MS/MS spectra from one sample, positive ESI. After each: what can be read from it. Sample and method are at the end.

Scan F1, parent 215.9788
112.9915[4%]
117.0716[7%]
134.0063[100%] C7H4NS+
135.0022[6%]
136.0029[5%]
138.0014[11%] C6H4NOS+
143.9760[4%] C4H2NO3S+
144.0786[5%]
149.9973[5%]
152.0180[8%]
153.9772[8%] C6H4NS2+
162.0145[3%]
169.9725[8%] C6H4NOS2+
170.9829[5%]
197.9720[4%]
199.9675[4%]
215.9791[16%] C7H6NO3S2+ (precursor)
Call: Tentatively 2-Benzothiazolesulfonic acid, O=S(=O)(O)c1nc2ccccc2s1 (C7H5NO3S2, [M+H]+). tR 1.8 min.
Possible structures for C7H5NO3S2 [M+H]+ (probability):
- 2-Benzothiazolesulfonic acid, O=S(=O)(O)c1nc2ccccc2s1, p=70%
- other, p=30%

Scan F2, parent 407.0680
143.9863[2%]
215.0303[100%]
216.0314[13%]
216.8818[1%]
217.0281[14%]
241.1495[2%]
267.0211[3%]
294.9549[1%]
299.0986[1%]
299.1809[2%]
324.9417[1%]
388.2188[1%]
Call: Tentative formulas, best first: C12H15N4O12+ (score 0.12, explains 73%). tR 2.3 min.

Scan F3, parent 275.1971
105.0689[8%] C8H9+
114.0915[10%] C6H12NO+
119.0519[7%]
121.0992[4%]
132.1029[100%] C6H14NO2+
136.0371[8%]
140.0827[9%]
150.1205[13%]
170.1132[12%]
220.1429[9%]
232.1702[6%]
Call: Tentatively 2-[bis(2-hydroxyethyl)amino]ethyl N-cyclohexylcarbamate, O=C(NC1CCCCC1)OCCN(CCO)CCO (C13H26N2O4, [M+H]+). tR 2.5 min.
Possible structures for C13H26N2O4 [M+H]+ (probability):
- 2-[bis(2-hydroxyethyl)amino]ethyl N-cyclohexylcarbamate, O=C(NC1CCCCC1)OCCN(CCO)CCO, p=63%
- other, p=37%

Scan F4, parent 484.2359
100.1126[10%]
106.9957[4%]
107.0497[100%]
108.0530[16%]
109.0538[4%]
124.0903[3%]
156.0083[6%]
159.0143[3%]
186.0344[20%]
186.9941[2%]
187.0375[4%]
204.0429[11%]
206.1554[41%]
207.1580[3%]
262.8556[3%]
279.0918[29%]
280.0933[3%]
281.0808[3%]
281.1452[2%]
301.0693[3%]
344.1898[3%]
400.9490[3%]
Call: Low-mass fragments fit 107.0497 C7H7O+, 100.1126 C6H14N+. tR 2.6 min.

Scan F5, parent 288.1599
110.8862[2%]
126.1015[1%]
129.0673[2%]
137.0561[1%]
141.0740[3%]
147.0459[1%]
152.0757[1%]
153.0703[2%]
155.0800[2%]
169.1033[6%]
171.1199[2%]
172.1126[1%]
177.0785[2%]
179.0815[3%]
182.0755[4%]
197.0636[2%]
197.0968[17%] C14H13O+
198.1031[2%]
207.0807[5%] C15H11O+
225.0907[100%] C15H13O2+
226.0938[12%]
243.1049[2%]
Call: Ion C17H22NO3+, likely [M+NH4]+ of C17H18O3; structure open. tR 2.7 min.

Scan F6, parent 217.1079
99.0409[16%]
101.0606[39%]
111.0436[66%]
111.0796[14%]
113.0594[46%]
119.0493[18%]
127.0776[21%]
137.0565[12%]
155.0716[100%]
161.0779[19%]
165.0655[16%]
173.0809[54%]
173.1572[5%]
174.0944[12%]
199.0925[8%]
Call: Tentative formulas, best first: C11H13N4O+ (score 0.52, explains 53%). If right, neutral C11H12N4O, [M+H]+. Under C11H13N4O+: peaks explained: 173.0809 C9H9N4+, 119.0493 C8H7O+, 111.0796 C7H11O+. tR 3.0 min.

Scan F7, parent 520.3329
133.0667[8%]
133.0879[99%]
135.0373[9%]
147.0785[15%]
177.1121[100%] C8H17O4+
178.1325[19%]
195.1409[10%]
221.1362[16%] C10H21O5+
226.9514[8%]
234.1492[12%] C14H20NO2+
239.9637[10%]
240.1316[8%]
265.1675[9%]
267.1684[7%]
309.1878[11%]
424.0000[9%]
434.2613[11%]
459.2900[23%]
460.3087[9%]
477.0746[11%]
503.3020[36%] C22H47O12+
504.3056[32%]
Call: Tentative composition C22H50NO12+. tR 3.1 min.

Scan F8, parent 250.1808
100.1094[2%]
103.0507[2%]
108.0602[4%]
120.0556[2%]
121.0651[100%] C8H9O+
122.0659[9%]
123.0808[5%] C8H11O+
135.0411[2%]
136.0740[2%]
137.0636[2%]
151.0450[4%]
151.0762[62%] C9H11O2+
151.1107[2%]
152.0337[4%]
152.0804[13%]
190.0717[2%]
202.0796[3%]
203.0629[3%]
225.9816[2%]
232.0800[2%]
234.1598[2%]
234.1820[2%]
Call: Tentative composition C15H24NO2+. tR 3.1 min.

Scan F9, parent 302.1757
123.0681[6%]
141.0699[8%] C11H9+
145.0979[7%]
145.1200[6%]
158.0715[6%]
169.0994[59%] C13H13+
170.1045[10%]
179.0858[21%]
180.0892[7%]
181.0653[8%]
182.0721[7%]
187.1490[6%] C14H19+
197.0967[89%] C14H13O+
197.1289[7%]
198.0998[22%]
207.0808[6%] C15H11O+
207.1004[6%] C12H15O3+
210.0616[6%]
225.0910[100%] C15H13O2+
226.0943[20%]
270.1520[31%]
272.1442[8%]
Call: Tentative composition C18H24NO3+. This scan alone may not settle the call. tR 3.3 min.

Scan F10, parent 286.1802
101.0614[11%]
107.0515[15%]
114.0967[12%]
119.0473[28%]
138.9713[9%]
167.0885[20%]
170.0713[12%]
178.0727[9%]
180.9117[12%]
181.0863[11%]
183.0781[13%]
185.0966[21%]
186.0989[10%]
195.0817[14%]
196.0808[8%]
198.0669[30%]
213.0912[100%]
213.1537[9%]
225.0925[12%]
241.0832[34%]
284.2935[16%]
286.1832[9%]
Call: Tentative composition C18H24NO2+. Much of the strong signal is not assigned to this ion. tR 3.3 min.

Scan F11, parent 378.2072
117.0718[4%]
136.0133[4%]
162.1312[4%]
170.0240[4%]
187.1167[4%]
202.0762[16%]
205.1081[3%]
209.1645[4%]
215.0855[100%] C17H11+
216.0902[10%]
217.0656[4%]
217.1012[95%] C17H13+
218.1077[12%]
233.0977[11%]
243.0796[14%]
244.0905[6%]
253.0723[4%]
260.1136[8%]
261.0884[13%] C18H13O2+
274.9927[3%]
307.9796[4%]
313.1614[4%]
Call: Tentative composition C24H28NO3+. tR 3.3 min.

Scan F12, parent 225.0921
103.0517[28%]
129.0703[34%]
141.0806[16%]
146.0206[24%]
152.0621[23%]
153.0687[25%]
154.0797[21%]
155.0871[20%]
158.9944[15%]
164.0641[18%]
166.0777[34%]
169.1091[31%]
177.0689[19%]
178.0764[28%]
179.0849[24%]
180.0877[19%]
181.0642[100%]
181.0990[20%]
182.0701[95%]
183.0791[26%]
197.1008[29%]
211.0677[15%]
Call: Tentative composition C15H13O2+. Much of the strong signal is not assigned to this ion. tR 3.3 min.

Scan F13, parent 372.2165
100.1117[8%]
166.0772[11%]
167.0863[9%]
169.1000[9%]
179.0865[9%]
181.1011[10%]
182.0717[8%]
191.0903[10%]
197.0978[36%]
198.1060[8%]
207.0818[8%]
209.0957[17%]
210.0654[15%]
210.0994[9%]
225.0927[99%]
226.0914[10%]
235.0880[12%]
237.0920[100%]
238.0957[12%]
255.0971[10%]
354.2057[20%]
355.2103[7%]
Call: Tentative composition C22H30NO4+. tR 3.3 min.

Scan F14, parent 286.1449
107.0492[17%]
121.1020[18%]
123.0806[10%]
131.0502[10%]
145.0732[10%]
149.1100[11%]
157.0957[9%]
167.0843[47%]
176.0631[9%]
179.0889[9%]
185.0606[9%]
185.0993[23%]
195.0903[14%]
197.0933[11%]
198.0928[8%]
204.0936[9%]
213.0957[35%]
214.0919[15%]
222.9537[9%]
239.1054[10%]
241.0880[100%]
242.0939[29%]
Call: Tentative composition C17H20NO3+. tR 3.3 min.

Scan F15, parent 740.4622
131.0730[14%]
133.0863[100%] C6H13O3+ (*CCOCCOCCO)
134.0882[18%]
175.0973[56%] C8H15O4+
177.1128[79%] C8H17O4+ (*CCOCCOCCOCCO)
178.1175[12%]
221.1388[22%] C10H21O5+ (*CCOCCOCCOCCOCCO)
227.9939[13%]
309.1936[12%]
352.8596[10%]
353.2156[13%] C16H33O8+ (*CCOCCOCCOCCOCCOCCOCCOCCO)
361.4352[10%]
397.2535[11%] C29H33O+
400.1022[11%]
402.8769[10%]
412.4743[10%]
441.2772[13%]
501.0717[10%]
566.1761[10%]
723.4316[57%] C32H67O17+
723.4824[11%]
740.4651[32%] C32H70NO17+ (precursor)
Call: Likely HO-PEG16-OH, OCCOCCOCCOCCOCCOCCOCCOCCOCCOCCOCCOCCOCCOCCOCCOCCO (C32H66O17, [M+NH4]+). tR 3.4 min.
Possible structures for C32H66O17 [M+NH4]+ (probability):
- HO-PEG16-OH, OCCOCCOCCOCCOCCOCCOCCOCCOCCOCCOCCOCCOCCOCCOCCOCCO, p=85%
- other, p=15%

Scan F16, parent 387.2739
107.0466[3%]
126.0900[3%]
157.0674[2%]
169.1072[2%]
175.0603[2%]
178.1190[21%] C9H17NNaO+
182.1159[3%]
184.1455[2%]
188.1331[2%]
197.0977[3%]
200.9091[2%]
202.1119[2%]
203.1138[3%]
205.1319[100%]
206.1351[12%]
218.1518[2%]
225.0900[2%]
236.0115[2%]
237.0888[3%]
238.0952[4%]
298.0382[2%]
317.0745[3%]
Call: Tentative composition C20H36N4NaO2+. tR 3.5 min.

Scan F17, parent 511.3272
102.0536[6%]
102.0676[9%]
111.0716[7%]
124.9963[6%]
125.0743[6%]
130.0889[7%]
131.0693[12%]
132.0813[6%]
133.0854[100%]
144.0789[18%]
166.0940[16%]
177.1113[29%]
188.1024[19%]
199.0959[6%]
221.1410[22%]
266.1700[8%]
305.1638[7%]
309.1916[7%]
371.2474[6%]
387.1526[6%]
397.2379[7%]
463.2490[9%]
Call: Low-mass fragments fit 132.0813 C9H10N+, 102.0536 C4H8NO2+. tR 3.7 min.

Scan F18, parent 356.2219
100.1119[9%] C6H14N+
101.1196[7%]
103.0537[12%] C8H7+
105.0714[22%]
106.0348[8%]
106.0756[29%]
107.0471[6%]
133.0640[100%] C9H9O+
134.0690[9%]
151.0749[79%] C9H11O2+
152.0772[10%]
163.0787[17%]
164.0751[11%]
197.0962[8%] C14H13O+
207.0817[9%]
218.1582[9%]
225.0913[21%] C15H13O2+
237.1255[7%] C17H17O+
239.1054[18%] C16H15O2+
250.1745[9%]
257.1166[28%] C16H17O3+
341.1669[6%]
Call: Tentative composition C22H30NO3+. tR 3.7 min.

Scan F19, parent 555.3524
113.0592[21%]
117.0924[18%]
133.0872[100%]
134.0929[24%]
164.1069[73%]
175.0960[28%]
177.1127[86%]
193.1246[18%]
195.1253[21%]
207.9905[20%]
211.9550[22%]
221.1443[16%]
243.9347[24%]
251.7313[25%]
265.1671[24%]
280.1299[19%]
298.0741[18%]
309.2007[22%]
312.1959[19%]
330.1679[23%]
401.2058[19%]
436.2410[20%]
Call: Tentative composition C30H51O9+. This scan alone may not settle the call. tR 3.8 min.

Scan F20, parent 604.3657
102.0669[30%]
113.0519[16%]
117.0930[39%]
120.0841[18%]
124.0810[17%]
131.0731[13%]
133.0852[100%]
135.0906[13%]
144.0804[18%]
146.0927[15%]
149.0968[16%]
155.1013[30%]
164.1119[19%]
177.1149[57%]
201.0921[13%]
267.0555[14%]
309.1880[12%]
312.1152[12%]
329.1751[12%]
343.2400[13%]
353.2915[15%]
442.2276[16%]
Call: Low-mass fragments fit 149.0968 C10H13O+, 144.0804 C10H10N+. tR 3.9 min.

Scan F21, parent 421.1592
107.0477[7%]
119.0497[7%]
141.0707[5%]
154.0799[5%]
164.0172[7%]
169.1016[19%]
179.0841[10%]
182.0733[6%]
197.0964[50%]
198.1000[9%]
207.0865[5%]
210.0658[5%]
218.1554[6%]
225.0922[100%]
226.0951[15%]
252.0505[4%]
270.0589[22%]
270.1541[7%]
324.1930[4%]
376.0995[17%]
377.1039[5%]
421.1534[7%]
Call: Precursor loses C2H7N to 376.0995. Low-mass fragments fit 169.1016 C13H13+, 141.0707 C11H9+. tR 4.0 min.

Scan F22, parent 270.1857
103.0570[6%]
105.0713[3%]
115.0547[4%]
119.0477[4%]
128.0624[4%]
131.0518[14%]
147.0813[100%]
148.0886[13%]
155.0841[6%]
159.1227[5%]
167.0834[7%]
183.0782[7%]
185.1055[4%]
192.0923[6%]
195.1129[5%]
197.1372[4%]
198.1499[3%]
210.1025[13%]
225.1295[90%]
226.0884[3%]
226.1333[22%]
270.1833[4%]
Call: Composition C18H24NO+; not identified further. tR 4.1 min.

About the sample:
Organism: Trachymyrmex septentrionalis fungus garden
Instrument: maXis
Method: C18 UHPLC, maXis Q-TOF ESI
Material: fungus garden
Extract: DCM:MeOH 2:1
Dataset: 20180213 NSF FGA metadata MassIVE
Repository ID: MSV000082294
